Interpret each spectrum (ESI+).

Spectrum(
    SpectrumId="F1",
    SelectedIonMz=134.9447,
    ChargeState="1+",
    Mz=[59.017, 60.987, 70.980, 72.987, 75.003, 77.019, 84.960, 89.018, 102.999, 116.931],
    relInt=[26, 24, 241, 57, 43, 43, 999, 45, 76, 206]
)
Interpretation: Likely inorganic or metal-containing ion. Estimated probability 0.80. Retention time: 300 s.

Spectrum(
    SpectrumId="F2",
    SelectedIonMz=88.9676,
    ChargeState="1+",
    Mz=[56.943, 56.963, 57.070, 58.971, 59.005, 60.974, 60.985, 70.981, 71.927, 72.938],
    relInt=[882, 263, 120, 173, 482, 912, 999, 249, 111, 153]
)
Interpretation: Likely inorganic or metal-containing ion. Estimated probability 0.80. Retention time: 300 s.

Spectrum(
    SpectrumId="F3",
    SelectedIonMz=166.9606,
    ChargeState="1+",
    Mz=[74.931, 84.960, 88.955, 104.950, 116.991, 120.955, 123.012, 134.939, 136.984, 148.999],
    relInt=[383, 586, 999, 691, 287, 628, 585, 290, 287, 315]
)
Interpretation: Likely inorganic or metal-containing ion. This scan alone may not settle the call. Estimated probability 0.71. Retention time: 302 s.

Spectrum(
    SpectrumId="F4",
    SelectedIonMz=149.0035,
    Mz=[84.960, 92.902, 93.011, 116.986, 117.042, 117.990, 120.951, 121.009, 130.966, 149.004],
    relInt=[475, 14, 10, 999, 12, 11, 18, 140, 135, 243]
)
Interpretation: Likely inorganic or metal-containing ion. Estimated probability 0.80. Retention time: 303 s.

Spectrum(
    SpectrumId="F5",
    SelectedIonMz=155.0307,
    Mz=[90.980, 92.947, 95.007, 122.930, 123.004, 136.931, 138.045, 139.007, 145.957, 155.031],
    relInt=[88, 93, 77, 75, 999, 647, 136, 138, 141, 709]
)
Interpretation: Likely inorganic or metal-containing ion. Estimated probability 0.80. Retention time: 305 s.

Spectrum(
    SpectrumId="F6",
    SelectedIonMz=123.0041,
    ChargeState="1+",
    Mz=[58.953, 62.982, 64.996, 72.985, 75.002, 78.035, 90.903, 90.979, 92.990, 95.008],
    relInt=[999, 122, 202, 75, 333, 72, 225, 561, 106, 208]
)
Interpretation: Losses from the precursor: CO to 95.008, C2H4O2 to 62.982. Retention time: 305 s.

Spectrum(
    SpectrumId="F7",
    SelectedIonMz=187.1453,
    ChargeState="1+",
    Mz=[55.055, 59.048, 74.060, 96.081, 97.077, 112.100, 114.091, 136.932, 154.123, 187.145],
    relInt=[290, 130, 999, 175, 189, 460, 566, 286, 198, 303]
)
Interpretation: Likely formula C9H18N2O2 ([M+H]+, ion C9H19N2O2+). Estimated probability 0.86. Retention time: 305 s.
Fragment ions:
  55.055 = C4H7+
  74.060 = C3H8NO+
  96.081 = C6H10N+ (C3H9NO2 lost)
  97.077 = C5H9N2+ (C4H10O2 lost)
  114.091 = C6H12NO+ (C3H7NO lost)
  187.145 = precursor
Chance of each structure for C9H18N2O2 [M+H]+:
  0.25 CC1(C)CC(=NO)CC(C)(C)N1O
  0.11 5-ethyl-3-hydroxy-2,2,4,4-tetramethyl-1-oxidoimidazol-1-ium, CCC1=[N+]([O-])C(C)(C)N(O)C1(C)C
  0.07 3-hydroxy-2,2,4,4,6-pentamethyl-1-oxido-5H-pyrimidin-1-ium, CC1=[N+]([O-])C(C)(C)N(O)C(C)(C)C1
  0.05 CC1=[N+]([O-])C(C)C(C)N(O)C1(C)C
  0.52 none of these

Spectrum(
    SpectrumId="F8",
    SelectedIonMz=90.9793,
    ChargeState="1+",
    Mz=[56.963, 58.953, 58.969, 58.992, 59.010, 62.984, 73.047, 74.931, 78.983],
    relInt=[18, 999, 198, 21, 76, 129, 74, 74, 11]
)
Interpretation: Likely inorganic or metal-containing ion. Estimated probability 0.80. Retention time: 305 s.

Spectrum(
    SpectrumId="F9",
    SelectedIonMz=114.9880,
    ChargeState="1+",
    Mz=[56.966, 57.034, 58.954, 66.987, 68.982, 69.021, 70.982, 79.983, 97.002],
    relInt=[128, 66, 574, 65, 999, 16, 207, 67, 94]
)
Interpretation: Likely inorganic or metal-containing ion. Estimated probability 0.80. Retention time: 306 s.

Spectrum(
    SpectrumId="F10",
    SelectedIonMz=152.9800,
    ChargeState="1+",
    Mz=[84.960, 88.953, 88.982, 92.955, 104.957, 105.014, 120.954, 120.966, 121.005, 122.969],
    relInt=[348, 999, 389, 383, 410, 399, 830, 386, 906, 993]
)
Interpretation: Likely inorganic or metal-containing ion. Estimated probability 0.80. Retention time: 307 s.

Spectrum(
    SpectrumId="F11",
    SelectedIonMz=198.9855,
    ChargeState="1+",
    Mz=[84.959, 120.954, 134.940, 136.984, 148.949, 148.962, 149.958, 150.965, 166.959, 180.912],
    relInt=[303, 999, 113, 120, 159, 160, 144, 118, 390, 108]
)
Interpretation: Likely inorganic or metal-containing ion. This scan alone may not settle the call. Estimated probability 0.75. Retention time: 308 s.

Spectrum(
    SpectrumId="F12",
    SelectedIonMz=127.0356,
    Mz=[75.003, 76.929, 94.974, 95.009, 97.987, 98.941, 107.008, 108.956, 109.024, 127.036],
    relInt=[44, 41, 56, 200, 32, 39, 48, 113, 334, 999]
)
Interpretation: Losses from the precursor: H2O to 109.024, CH4O to 95.009. Retention time: 311 s.

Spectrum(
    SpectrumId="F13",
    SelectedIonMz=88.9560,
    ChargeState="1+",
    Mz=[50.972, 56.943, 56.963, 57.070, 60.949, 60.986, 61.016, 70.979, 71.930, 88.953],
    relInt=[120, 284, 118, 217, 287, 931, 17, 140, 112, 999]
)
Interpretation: Likely inorganic or metal-containing ion. Estimated probability 0.80. Retention time: 314 s.

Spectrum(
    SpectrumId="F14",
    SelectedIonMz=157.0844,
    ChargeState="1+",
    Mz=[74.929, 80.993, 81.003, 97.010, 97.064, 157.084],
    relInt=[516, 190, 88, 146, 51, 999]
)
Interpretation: Best ion formula, uncertain: C6H14NaO3+. Retention time: 314 s.

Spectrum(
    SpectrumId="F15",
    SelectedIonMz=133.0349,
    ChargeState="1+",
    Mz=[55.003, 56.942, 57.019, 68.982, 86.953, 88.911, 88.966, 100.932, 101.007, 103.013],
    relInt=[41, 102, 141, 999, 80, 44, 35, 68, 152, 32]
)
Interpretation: Probably not a sample metabolite as such: magnesium adduct ion, MgC3H9O4+. Estimated probability 0.74. Retention time: 314 s.

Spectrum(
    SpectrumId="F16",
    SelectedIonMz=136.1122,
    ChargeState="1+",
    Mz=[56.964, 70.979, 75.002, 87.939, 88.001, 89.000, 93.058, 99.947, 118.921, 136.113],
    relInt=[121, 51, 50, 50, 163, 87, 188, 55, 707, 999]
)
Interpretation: Best ion formula, uncertain: C9H14N+. This scan alone may not settle the call. Retention time: 314 s.

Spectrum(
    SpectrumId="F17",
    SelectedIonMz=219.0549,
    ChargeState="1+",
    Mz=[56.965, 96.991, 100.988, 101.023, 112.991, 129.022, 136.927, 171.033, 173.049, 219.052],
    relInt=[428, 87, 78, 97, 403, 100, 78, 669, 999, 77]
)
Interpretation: Probably not a sample metabolite as such: calcium adduct ion, CaC7H15O5+. Estimated probability 0.93. Retention time: 316 s.

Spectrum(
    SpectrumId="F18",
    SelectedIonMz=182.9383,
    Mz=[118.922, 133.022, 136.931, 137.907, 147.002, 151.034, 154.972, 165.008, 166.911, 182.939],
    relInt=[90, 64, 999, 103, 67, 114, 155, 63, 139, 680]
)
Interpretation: Best ion formula, uncertain: C5H2ClNaO2P+. This scan alone may not settle the call. Estimated probability 0.67. Retention time: 316 s.

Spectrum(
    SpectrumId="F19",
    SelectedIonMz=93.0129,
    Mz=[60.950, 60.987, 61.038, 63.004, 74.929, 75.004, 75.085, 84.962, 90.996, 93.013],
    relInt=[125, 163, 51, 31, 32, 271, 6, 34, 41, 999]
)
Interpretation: Best ion formula, uncertain: CH5N2OS+. This scan alone may not settle the call. Retention time: 319 s.

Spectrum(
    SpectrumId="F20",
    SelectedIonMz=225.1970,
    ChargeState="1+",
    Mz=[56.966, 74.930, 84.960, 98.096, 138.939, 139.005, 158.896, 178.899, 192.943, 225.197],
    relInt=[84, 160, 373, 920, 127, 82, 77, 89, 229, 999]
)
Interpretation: Best ion formula, uncertain: C13H25N2O+. Estimated probability 0.59. Retention time: 320 s.
Fragment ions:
  98.096 = C6H12N+
  225.197 = precursor

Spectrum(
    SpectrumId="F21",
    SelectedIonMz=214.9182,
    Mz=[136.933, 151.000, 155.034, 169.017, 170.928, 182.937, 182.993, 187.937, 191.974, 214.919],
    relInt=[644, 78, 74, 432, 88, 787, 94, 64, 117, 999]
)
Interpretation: Likely inorganic or metal-containing ion. This scan alone may not settle the call. Estimated probability 0.75. Retention time: 324 s.

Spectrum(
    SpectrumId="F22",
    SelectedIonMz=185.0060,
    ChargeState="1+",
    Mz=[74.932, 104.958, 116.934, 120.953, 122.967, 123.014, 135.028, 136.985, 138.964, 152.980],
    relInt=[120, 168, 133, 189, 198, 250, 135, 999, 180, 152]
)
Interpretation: Likely inorganic or metal-containing ion. This scan alone may not settle the call. Estimated probability 0.78. Retention time: 326 s.

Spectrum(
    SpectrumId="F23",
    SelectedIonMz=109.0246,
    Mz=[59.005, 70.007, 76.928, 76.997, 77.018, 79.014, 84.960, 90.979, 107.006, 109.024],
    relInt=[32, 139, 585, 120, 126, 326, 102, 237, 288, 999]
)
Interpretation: Losses from the precursor: CH2O to 79.014, CH4O to 76.997. Retention time: 326 s.

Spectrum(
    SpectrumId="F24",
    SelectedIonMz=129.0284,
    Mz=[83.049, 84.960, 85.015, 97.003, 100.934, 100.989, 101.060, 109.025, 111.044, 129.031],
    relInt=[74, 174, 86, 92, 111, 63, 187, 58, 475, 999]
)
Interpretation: Likely inorganic or metal-containing ion. This scan alone may not settle the call. Estimated probability 0.64. Retention time: 332 s.

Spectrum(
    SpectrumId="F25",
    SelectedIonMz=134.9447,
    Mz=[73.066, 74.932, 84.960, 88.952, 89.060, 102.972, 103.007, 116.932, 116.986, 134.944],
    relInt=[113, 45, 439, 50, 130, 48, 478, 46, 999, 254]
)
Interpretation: Likely inorganic or metal-containing ion. Estimated probability 0.80. Retention time: 333 s.

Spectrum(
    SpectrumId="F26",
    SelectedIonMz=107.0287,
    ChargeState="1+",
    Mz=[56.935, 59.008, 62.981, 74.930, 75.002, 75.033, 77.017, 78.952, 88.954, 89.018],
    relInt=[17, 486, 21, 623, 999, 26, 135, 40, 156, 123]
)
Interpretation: Losses from the precursor: H2O to 89.018, CH4O to 75.002. Retention time: 333 s.

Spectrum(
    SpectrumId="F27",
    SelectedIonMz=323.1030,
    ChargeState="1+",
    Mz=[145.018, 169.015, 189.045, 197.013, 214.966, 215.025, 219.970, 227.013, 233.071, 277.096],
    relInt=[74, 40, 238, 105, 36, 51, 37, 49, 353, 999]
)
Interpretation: Likely metal adduct ion. Estimated probability 0.70. Retention time: 335 s.

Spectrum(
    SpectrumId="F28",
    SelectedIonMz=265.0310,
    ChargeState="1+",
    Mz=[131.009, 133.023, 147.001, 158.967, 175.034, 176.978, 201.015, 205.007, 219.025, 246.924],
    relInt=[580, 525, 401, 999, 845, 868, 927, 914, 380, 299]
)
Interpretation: Losses from the precursor: CH2O2 to 219.025, CH2O2 + H2O to 201.015. Retention time: 336 s.

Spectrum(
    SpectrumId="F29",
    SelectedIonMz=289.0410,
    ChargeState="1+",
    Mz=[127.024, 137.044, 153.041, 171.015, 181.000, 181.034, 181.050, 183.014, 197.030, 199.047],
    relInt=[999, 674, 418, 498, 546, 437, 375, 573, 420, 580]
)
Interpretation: Unassigned. Retention time: 336 s.

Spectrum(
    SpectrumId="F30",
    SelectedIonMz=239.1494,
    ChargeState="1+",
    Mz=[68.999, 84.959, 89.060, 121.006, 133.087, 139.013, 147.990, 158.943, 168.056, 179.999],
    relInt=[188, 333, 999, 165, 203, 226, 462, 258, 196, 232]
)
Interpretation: [M+H]+ of C10H22O6; a weak lead is pentaethylene glycol, OCCOCCOCCOCCOCCO or something close to it. Some main peaks are unassigned, so the spectrum may be mixed. Retention time: 337 s.

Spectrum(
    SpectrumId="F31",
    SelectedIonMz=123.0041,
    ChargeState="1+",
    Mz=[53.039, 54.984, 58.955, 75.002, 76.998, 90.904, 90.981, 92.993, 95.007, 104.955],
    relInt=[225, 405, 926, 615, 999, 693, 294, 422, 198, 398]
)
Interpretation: Losses from the precursor: CH2O to 92.993, CH2O2 to 76.998. Retention time: 338 s.

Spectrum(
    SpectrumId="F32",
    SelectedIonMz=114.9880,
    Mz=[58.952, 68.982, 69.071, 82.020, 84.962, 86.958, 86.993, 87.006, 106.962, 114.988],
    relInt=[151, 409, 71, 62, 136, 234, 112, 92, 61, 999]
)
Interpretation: Likely inorganic or metal-containing ion. Estimated probability 0.80. Retention time: 341 s.

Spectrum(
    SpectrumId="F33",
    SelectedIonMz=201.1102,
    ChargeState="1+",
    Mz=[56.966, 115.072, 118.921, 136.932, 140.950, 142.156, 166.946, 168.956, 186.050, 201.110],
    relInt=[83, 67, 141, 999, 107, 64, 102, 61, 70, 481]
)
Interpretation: Likely inorganic or metal-containing ion. This scan alone may not settle the call. Estimated probability 0.78. Retention time: 342 s.

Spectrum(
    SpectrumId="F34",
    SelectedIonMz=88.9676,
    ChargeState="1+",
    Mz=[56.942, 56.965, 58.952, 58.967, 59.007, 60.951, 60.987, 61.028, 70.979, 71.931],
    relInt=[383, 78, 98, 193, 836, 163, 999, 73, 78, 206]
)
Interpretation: Likely inorganic or metal-containing ion. Estimated probability 0.80. Retention time: 351 s.

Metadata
Sample origin: Mus musculus
Acquired on: 6545 Q-TOF LC/MS
Material: bronchoalveolar lavage fluid
Treatment: sham
Latitude and longitude as deposited: 40.00 N, 83.02 W
Extract: chloroform-methanol-water (1:3:1)
Health: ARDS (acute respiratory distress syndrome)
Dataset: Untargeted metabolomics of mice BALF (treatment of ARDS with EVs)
